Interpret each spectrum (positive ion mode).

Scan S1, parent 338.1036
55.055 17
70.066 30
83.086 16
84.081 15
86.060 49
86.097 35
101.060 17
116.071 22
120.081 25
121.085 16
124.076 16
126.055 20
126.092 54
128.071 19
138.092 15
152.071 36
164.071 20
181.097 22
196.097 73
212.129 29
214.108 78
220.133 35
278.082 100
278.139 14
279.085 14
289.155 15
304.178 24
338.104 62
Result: Likely formula C14H21NO5S ([M+Na]+, ion C14H21NNaO5S+). Another ion of the same compound would help confirm this. Estimated probability 0.76. RT 2.8 min.
Peak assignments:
55.055 = C4H7+
70.066 = C4H8N+
83.086 = C6H11+
84.081 = C5H10N+
86.060 = C4H8NO+
86.097 = C5H12N+
101.060 = C5H9O2+
116.071 = C5H10NO2+
120.081 = C8H10N+
124.076 = C7H10NO+
126.055 = C6H8NO2+
126.092 = C7H12NO+
128.071 = C6H10NO2+
138.092 = C8H12NO+
152.071 = C8H10NO2+
164.071 = C9H10NO2+
196.097 = C10H14NO3+
212.129 = C11H18NO3+
214.108 = C10H16NO4+
220.133 = C13H18NO2+
278.082 = C12H17NNaO3S+ (C2H4O2 lost)
338.104 = C14H21NNaO5S+ (precursor)

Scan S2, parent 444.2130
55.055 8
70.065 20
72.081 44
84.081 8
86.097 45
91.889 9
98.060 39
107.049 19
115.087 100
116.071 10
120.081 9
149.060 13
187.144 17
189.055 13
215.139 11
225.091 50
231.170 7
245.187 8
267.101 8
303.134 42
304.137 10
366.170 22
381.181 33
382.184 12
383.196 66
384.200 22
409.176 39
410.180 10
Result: Neutral losses: H2O + NH3 to 409.176. Ranked ion formulas (unconfirmed): C23H30N3O6+ (89% of fragment height). Top candidate: [M+H]+ of C23H29N3O6. If C23H30N3O6+: assigned ions: 409.176 C23H25N2O5+, 383.196 C22H27N2O4+, 381.181 C22H25N2O4+, 366.170 C22H24NO4+, 303.134 C16H19N2O4+, 267.101 C17H15O3+, 231.170 C11H23N2O3+, 225.091 C15H13O2+, 215.139 C10H19N2O3+, 189.055 C11H9O3+, 187.144 C9H19N2O2+, 149.060 C9H9O2+, 120.081 C8H10N+, 116.071 C5H10NO2+, 115.087 C5H11N2O+, 107.049 C7H7O+, 98.060 C5H8NO+, 86.097 C5H12N+, 84.081 C5H10N+, 72.081 C4H10N+, 70.065 C4H8N+, 55.055 C4H7+. RT 2.8 min.

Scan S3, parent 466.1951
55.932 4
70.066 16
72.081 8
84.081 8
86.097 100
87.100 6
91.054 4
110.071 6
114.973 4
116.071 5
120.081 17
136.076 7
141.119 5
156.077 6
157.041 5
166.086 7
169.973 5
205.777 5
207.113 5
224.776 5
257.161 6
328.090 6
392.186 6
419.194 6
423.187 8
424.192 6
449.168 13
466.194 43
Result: Neutral losses: NH3 to 449.168. Fragments with one fitting formula: 156.077 C6H10N3O2+, 136.076 C8H10NO+, 120.081 C8H10N+, 116.071 C5H10NO2+, 110.071 C5H8N3+, 86.097 C5H12N+, 84.081 C5H10N+, 72.081 C4H10N+, 70.066 C4H8N+. Often a marker: 120.081 (phenylalanine immonium), 86.097 (leucine or isoleucine immonium), 70.066 (proline immonium); isomers are possible. Ranked ion formulas (unconfirmed): C21H24N9O4+ (80% of fragment height). RT 2.8 min.

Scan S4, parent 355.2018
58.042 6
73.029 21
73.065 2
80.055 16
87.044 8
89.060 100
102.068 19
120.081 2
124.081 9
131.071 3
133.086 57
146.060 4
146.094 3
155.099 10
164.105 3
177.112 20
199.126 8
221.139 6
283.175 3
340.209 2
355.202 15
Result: Fragments with one fitting formula: 133.086 C6H13O3+, 89.060 C4H9O2+, 87.044 C4H7O2+, 73.029 C3H5O2+. Often a marker: 133.086 (polyethylene glycol unit), 89.060 (polyethylene glycol unit); isomers are possible. RT 2.9 min.

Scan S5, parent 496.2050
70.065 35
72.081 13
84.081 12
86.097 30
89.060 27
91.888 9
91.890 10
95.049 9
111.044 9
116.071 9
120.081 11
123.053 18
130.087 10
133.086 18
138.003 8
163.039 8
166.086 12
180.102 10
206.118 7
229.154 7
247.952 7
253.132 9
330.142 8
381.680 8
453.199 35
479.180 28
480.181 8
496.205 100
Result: Best ion formula, uncertain: C24H31N3NaO7+. A better scan would help confirm this. Estimated probability 0.70. RT 2.9 min.
Peak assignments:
70.065 = C4H8N+
72.081 = C4H10N+
84.081 = C5H10N+
86.097 = C5H12N+
95.049 = C6H7O+
111.044 = C6H7O2+
116.071 = C5H10NO2+
120.081 = C8H10N+
123.053 = C4H8N2NaO+
130.087 = C6H12NO2+
138.003 = C2H4NO6+
163.039 = C9H7O3+
166.086 = C9H12NO2+
180.102 = C10H14NO2+
206.118 = C12H16NO2+
229.154 = C11H21N2O3+
253.132 = C14H18N2NaO+
330.142 = C15H21N3NaO4+
453.199 = C23H30N2NaO6+ (HNCO lost)
479.180 = C24H28N2NaO7+ (NH3 lost)
496.205 = C24H31N3NaO7+ (precursor)

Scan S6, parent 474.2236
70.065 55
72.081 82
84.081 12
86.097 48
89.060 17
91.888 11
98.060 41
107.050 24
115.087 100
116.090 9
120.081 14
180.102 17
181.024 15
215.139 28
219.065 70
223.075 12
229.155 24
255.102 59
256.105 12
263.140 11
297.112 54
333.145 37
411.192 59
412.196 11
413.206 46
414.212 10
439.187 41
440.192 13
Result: Best ion formula, uncertain: C24H32N3O7+. A better scan would help confirm this. Estimated probability 0.79. RT 2.9 min.
Peak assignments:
70.065 = C4H8N+
72.081 = C4H10N+
84.081 = C5H10N+
86.097 = C5H12N+
98.060 = C5H8NO+
107.050 = C7H7O+
115.087 = C5H11N2O+
120.081 = C8H10N+
180.102 = C10H14NO2+
181.024 = C7H5N2O4+
215.139 = C10H19N2O3+
219.065 = C12H11O4+
223.075 = C15H11O2+
229.155 = C11H21N2O3+
255.102 = C16H15O3+
263.140 = C14H19N2O3+
297.112 = C18H17O4+
333.145 = C17H21N2O5+
411.192 = C23H27N2O5+ (CH5NO2 lost)
413.206 = C23H29N2O5+ (CH3NO2 lost)
439.187 = C24H27N2O6+ (H2O + NH3 lost)

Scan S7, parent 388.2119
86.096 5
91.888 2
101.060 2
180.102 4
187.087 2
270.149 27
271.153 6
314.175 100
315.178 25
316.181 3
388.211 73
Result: Best ion formula, uncertain: C22H30NO5+. Estimated probability 0.69. RT 2.9 min.
Peak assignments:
86.096 = C5H12N+
270.149 = C17H20NO2+
314.175 = C19H24NO3+ (C3H6O2 lost)
388.211 = C22H30NO5+ (precursor)

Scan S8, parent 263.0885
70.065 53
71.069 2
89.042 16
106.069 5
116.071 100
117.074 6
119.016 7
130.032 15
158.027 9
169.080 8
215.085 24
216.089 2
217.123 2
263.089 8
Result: Neutral losses: CH4S to 215.085. Fragments with one fitting formula: 116.071 C5H10NO2+, 70.065 C4H8N+. Often a marker: 70.065 (proline immonium); isomers are possible. Ranked ion formulas (unconfirmed): C10H19N2O2S2+ (82% of fragment height). RT 3.0 min.

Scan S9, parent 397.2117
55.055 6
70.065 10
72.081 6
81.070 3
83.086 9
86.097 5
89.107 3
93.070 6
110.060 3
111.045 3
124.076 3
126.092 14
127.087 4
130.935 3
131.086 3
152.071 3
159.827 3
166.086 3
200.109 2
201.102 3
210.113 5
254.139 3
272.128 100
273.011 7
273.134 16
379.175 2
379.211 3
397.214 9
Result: Best ion formula, uncertain: C23H29N2O4+. Estimated probability 0.67. RT 3.0 min.
Peak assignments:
55.055 = C4H7+
70.065 = C4H8N+
72.081 = C4H10N+
83.086 = C6H11+
86.097 = C5H12N+
93.070 = C7H9+
126.092 = C7H12NO+
210.113 = C11H16NO3+
272.128 = C16H18NO3+
397.214 = C23H29N2O4+ (precursor)

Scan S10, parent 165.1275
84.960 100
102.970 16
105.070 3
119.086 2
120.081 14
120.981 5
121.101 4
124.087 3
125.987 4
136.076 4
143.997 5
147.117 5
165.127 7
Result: Fragments with one fitting formula: 147.117 C11H15+, 120.081 C8H10N+. RT 3.1 min.

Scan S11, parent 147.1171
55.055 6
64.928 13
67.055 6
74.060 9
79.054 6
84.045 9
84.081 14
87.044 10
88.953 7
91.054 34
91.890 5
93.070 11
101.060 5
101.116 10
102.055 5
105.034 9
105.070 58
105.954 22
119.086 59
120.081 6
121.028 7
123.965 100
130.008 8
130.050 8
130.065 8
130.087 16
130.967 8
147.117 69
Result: Neutral losses: C2H4 to 119.086, C3H6 to 105.070, C4H8 to 91.054. Fragments with one fitting formula: 119.086 C9H11+, 105.070 C8H9+, 93.070 C7H9+, 91.054 C7H7+, 79.054 C6H7+, 67.055 C5H7+, 55.055 C4H7+. Often a marker: 91.054 (benzyl or tropylium); isomers are possible. RT 3.1 min.

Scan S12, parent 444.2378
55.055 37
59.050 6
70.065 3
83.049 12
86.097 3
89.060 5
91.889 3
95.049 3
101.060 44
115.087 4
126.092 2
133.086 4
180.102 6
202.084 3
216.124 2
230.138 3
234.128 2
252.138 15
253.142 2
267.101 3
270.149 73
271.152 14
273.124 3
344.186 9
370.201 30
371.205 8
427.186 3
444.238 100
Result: Best ion formula, uncertain: C25H34NO6+. Estimated probability 0.57. RT 3.1 min.
Peak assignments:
55.055 = C4H7+
59.050 = C3H7O+
70.065 = C4H8N+
83.049 = C5H7O+
101.060 = C5H9O2+
180.102 = C10H14NO2+
230.138 = C11H20NO4+
252.138 = C17H18NO+
267.101 = C17H15O3+
270.149 = C17H20NO2+
344.186 = C20H26NO4+
370.201 = C22H28NO4+ (C3H6O2 lost)
444.238 = C25H34NO6+ (precursor)

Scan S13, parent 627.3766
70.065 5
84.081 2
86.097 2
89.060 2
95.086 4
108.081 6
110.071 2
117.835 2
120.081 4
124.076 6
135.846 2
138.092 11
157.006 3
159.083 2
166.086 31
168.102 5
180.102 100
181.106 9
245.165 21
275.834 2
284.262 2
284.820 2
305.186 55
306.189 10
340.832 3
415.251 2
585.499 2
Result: Fragments with one fitting formula: 138.092 C8H12NO+, 124.076 C7H10NO+, 108.081 C7H10N+. RT 3.2 min.

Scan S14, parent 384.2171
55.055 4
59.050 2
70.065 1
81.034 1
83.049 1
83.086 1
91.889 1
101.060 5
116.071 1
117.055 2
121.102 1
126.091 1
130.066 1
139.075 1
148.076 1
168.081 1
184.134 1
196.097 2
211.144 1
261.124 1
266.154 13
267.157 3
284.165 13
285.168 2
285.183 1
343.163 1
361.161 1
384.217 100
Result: Ranked ion formulas (unconfirmed): C23H30NO4+ (77% of fragment height). Top candidate: [M+H]+ of C23H29NO4. If C23H30NO4+: fragments: 284.165 C18H22NO2+, 266.154 C18H20NO+, 196.097 C10H14NO3+, 184.134 C10H18NO2+, 168.081 C12H10N+, 148.076 C9H10NO+, 139.075 C8H11O2+, 130.066 C9H8N+, 126.091 C7H12NO+, 121.102 C9H13+, 117.055 C5H9O3+, 116.071 C5H10NO2+, 101.060 C5H9O2+, 83.086 C6H11+, 83.049 C5H7O+, 81.034 C5H5O+, 70.065 C4H8N+, 59.050 C3H7O+, 55.055 C4H7+. RT 3.3 min.

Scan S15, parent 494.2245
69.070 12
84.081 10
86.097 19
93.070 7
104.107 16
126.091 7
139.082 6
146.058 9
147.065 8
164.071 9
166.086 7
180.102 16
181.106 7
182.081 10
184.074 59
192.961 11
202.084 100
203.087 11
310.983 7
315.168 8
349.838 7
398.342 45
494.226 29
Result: Fragments with one fitting formula: 147.065 C6H11O4+, 126.091 C7H12NO+, 104.107 C5H14NO+, 93.070 C7H9+, 86.097 C5H12N+, 84.081 C5H10N+, 69.070 C5H9+. Often a marker: 104.107 (choline); isomers are possible. RT 3.4 min.

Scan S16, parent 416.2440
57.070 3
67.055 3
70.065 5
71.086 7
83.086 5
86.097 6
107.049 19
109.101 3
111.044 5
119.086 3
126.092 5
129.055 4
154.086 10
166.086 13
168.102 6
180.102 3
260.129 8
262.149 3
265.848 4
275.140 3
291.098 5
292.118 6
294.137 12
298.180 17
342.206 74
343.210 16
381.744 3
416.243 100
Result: Fragments with one fitting formula: 168.102 C9H14NO2+, 154.086 C8H12NO2+, 126.092 C7H12NO+, 111.044 C6H7O2+, 107.049 C7H7O+, 86.097 C5H12N+, 83.086 C6H11+, 71.086 C5H11+, 70.065 C4H8N+. Ranked ion formulas (unconfirmed): C24H34NO5+ (81% of fragment height). RT 3.4 min.

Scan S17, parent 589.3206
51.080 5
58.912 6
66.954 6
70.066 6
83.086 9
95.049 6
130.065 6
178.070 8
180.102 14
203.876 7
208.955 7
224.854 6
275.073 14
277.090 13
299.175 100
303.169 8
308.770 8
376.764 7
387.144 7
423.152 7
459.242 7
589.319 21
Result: Best ion formula, uncertain: C27H50NaO12+. Another ion of the same compound would help confirm this. RT 3.5 min.

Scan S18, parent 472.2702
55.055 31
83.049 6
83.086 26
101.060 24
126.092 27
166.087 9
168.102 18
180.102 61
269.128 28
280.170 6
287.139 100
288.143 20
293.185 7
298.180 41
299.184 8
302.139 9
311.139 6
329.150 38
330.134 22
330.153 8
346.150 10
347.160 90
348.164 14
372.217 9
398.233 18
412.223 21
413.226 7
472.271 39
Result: Fragments with one fitting formula: 166.087 C9H12NO2+, 126.092 C7H12NO+, 101.060 C5H9O2+, 83.086 C6H11+, 83.049 C5H7O+, 55.055 C4H7+. RT 3.6 min.

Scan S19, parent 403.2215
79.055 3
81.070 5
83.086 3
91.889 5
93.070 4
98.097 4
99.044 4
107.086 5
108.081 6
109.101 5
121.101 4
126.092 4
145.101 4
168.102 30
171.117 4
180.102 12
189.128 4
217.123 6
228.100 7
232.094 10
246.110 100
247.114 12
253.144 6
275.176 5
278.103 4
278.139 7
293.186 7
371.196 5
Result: Fragments with one fitting formula: 109.101 C8H13+, 108.081 C7H10N+, 81.070 C6H9+. RT 3.6 min.
